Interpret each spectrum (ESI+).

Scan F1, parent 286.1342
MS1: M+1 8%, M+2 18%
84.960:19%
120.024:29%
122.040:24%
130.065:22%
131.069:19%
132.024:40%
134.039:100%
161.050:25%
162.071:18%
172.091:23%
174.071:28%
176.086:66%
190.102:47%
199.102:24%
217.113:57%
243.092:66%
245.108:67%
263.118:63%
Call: By mass alone: 130.065 C9H8N+. Commonly read as 130.065 (indole methylene), though other structures fit. Retention time: 3.9 min. Energy setting: 55.

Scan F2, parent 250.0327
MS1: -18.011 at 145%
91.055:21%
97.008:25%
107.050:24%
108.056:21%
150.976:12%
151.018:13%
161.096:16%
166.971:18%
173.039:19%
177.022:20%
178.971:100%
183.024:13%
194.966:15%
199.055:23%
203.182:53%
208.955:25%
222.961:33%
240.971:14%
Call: No annotation. Retention time: 4.0 min. Energy setting: 55.

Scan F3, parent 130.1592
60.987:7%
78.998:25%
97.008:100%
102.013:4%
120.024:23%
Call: Best ion formula, uncertain: C8H20N+. Much of the strong signal is not assigned to this ion. The spectrum may be mixed. Retention time: 4.0 min. Energy setting: 55.

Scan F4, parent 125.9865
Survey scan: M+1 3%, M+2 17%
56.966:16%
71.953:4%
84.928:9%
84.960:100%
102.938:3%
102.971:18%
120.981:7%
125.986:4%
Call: Probably not a sample metabolite as such: calcium adduct ion, CaC3H4NO2+. Confidence 0.65. Retention time: 4.0 min. Energy setting: 55.

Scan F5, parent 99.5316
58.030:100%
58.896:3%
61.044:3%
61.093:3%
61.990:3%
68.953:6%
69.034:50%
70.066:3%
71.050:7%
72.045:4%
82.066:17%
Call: No annotation. The spectrum may be mixed. Retention time: 4.0 min. Energy setting: 55.

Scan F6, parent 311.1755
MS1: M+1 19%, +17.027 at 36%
70.066:3%
72.082:12% "C4H10N+"
120.081:4% "C8H10N+ loss of C11H13NO2"
136.076:4% "C8H10NO+ loss of C11H13NO"
158.039:12%
160.055:32%
178.078:31% "C14H10+•"
179.086:100% "C14H11+ loss of C5H12N2O2"
180.089:7%
183.071:4%
225.118:6%
229.077:3%
243.129:7%
253.113:3%
269.108:11%
271.124:6%
287.118:3%
289.134:10%
Call: Tentatively NCCCCNC(=O)OCC1c2ccccc2-c2ccccc21 (C19H22N2O2, [M+H]+). Confidence 0.65. Retention time: 4.0 min. Energy setting: 55.
Structure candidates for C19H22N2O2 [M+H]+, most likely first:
  NCCCCNC(=O)OCC1c2ccccc2-c2ccccc21, p=0.65
  something else, p=0.35

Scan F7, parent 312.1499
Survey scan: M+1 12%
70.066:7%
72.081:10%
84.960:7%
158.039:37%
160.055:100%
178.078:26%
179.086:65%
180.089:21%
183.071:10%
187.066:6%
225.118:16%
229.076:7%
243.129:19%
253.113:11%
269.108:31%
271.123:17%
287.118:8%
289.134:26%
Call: By mass alone: 72.081 C4H10N+, 70.066 C4H8N+. Retention time: 4.0 min. Energy setting: 55.

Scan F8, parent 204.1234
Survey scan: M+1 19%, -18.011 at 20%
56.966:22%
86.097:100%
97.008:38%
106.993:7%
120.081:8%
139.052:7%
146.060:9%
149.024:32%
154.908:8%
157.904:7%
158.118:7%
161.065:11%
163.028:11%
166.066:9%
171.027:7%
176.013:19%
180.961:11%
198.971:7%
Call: Ion formula C9H18NO4+; adduct and structure open. Much of the strong signal is not assigned to this ion. Retention time: 4.0 min. Energy setting: 55.

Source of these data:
Source: Bacteroides thetaiotaomicron
MS platform: Thermo Q-Exactive HF
Time: 24 h
Method: Fmoc-derivatization-LC-HRMS
Material: microbial cells
Strain: ATCC 29148
Treatment: 13C-labelled inulin tracer
Title: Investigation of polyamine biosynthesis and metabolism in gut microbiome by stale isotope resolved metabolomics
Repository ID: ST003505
